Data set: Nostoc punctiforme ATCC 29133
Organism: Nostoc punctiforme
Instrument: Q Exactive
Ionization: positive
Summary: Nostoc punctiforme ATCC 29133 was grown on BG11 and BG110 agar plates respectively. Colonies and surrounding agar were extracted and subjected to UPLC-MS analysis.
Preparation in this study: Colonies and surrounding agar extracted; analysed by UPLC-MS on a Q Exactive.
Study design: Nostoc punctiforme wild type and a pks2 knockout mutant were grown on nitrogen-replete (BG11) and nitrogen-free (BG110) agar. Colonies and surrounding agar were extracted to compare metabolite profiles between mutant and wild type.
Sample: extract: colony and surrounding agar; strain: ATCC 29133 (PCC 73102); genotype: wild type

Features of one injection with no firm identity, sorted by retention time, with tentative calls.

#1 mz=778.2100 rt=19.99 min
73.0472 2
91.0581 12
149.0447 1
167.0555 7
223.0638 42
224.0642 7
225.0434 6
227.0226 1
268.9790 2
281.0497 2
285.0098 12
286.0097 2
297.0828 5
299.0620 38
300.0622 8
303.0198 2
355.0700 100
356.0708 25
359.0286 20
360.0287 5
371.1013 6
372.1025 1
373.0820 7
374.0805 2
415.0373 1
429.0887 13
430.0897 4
Reads as siloxane background ion. Estimated probability 0.95.

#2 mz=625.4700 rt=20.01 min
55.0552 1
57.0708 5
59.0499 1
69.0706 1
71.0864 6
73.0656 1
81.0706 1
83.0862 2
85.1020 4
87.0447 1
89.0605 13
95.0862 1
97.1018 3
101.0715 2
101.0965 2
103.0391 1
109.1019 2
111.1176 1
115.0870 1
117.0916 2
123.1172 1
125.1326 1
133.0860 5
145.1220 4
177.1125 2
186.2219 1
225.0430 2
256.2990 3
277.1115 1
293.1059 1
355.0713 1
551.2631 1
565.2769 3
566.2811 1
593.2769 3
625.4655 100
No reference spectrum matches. No confident formula. Small ions: 125.1326 C9H17+, 123.1172 C9H15+, 117.0916 C6H13O2+, 115.0870 C5H11N2O+, 111.1176 C8H15+, 109.1019 C8H13+, 101.0965 C6H13O+, 101.0715 C4H9N2O+, 97.1018 C7H13+, 95.0862 C7H11+, 89.0605 C4H9O2+, 87.0447 C4H7O2+, 85.1020 C6H13+, 83.0862 C6H11+, 81.0706 C6H9+, 73.0656 C4H9O+, 71.0864 C5H11+, 59.0499 C3H7O+, 57.0708 C4H9+, 55.0552 C4H7+. Possible markers: 89.0605 (polyethylene glycol unit).

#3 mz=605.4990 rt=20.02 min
55.0551 6 C4H7+
57.0708 23 C4H9+
67.0550 9 C5H7+
69.0707 27 C5H9+
71.0499 13 C4H7O+
71.0863 22 C5H11+
81.0706 36 C6H9+
83.0862 58 C6H11+
84.0895 3
85.0654 5 C5H9O+
85.1019 18 C6H13+
95.0861 47 C7H11+
96.0895 3
97.1018 100 C7H13+
98.1049 6
99.1174 4
109.1016 35 C8H13+
110.1054 3
111.1172 61 C8H15+
112.1205 3
123.1172 28 C9H15+
124.1205 3
125.1327 31 C9H17+
126.1363 3
137.1326 18 C10H17+
139.1482 9 C10H19+
151.1481 10 C11H19+
153.1642 4 C11H21+
165.1637 5 C12H21+
167.1799 3
179.1794 4
379.2832 3
389.4145 15
390.4172 3
407.4245 34
408.4285 8
Tentatively CC(O)CCCCCCCCCCCCCCCCCCCCCCCC(O)CCOC1OC(CO)C(O)C(O)C1O or a related isomer (C34H68O8, [M+H]+). Class: Fatty Acyls. Estimated probability 0.62.
Candidates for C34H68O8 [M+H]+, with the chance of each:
- 62% CC(O)CCCCCCCCCCCCCCCCCCCCCCCC(O)CCOC1OC(CO)C(O)C(O)C1O
- 3% CC(CCCCCCCCCCCCCCCCCCCCCCCC(O)CCO)OC1OC(CO)C(O)C(O)C1O (in silico)
- 35% other

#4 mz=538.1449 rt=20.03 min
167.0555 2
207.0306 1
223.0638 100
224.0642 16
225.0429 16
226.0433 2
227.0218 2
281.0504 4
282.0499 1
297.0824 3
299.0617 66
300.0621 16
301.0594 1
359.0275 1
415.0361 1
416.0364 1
Reads as siloxane background ion. Estimated probability 0.95.

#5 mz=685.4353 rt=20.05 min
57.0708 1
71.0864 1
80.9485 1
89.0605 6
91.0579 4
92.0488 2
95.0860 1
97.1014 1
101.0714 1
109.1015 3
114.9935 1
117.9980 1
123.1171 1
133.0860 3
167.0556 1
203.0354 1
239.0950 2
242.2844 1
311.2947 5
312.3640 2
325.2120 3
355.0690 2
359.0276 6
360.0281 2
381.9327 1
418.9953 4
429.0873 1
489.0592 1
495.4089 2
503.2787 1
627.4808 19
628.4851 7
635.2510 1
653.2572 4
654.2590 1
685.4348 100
The ion is C42H63NaO4P+. Another ion of the same compound would help confirm this.

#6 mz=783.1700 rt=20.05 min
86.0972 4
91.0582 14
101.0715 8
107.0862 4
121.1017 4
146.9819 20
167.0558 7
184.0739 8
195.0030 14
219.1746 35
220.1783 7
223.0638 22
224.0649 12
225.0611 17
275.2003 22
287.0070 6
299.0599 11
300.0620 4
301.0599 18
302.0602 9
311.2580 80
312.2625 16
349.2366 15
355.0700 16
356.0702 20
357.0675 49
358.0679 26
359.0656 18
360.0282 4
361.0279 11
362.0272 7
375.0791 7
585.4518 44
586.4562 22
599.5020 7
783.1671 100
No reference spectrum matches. No confident formula. Small ions: 121.1017 C9H13+, 107.0862 C8H11+, 101.0715 C4H9N2O+.

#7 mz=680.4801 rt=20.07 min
57.0704 2
89.0605 3
133.0862 2
256.2995 2
439.2034 4 C26H32O4P+
495.2658 65 C30H40O4P+
496.2694 18
551.3287 100 C34H48O4P+
552.3323 37
607.3914 67 C38H56O4P+ loss of C4H11N
608.3945 28
663.4540 14 C42H64O4P+ loss of NH3
664.4586 8
[M+NH4]+ of C42H63O4P, probably Tris(2,4-di-tert-butylphenyl)phosphate, CC(C)(C)c1ccc(OP(=O)(Oc2ccc(C(C)(C)C)cc2C(C)(C)C)Oc2ccc(C(C)(C)C)cc2C(C)(C)C)c(C(C)(C)C)c1. Class: Organic phosphoric acids and derivatives. Estimated probability 0.80.
Candidates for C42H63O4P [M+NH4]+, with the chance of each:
- 80% Tris(2,4-di-tert-butylphenyl)phosphate, CC(C)(C)c1ccc(OP(=O)(Oc2ccc(C(C)(C)C)cc2C(C)(C)C)Oc2ccc(C(C)(C)C)cc2C(C)(C)C)c(C(C)(C)C)c1
- 20% other

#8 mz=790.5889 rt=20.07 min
85.0765 1
87.0447 10 C4H7O2+
89.0604 100 C4H9O2+
90.0638 3
107.0707 4
117.0913 1
131.0706 6 C6H11O3+
133.0862 87 C6H13O3+
134.0895 3
175.0969 4
177.1124 25 C8H17O4+
178.1163 1
184.0737 4
198.9743 21
216.9851 3
221.1390 1
312.3618 1
Tentative composition C39H84NO14+. Estimated probability 0.58.
Candidates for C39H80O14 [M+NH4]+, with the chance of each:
- 47% CCCCCCCCCCCCCOCCOCCOCCOCCOCCOCCOCCOCCOCCOCCOCCOCCOCCO
- 53% other
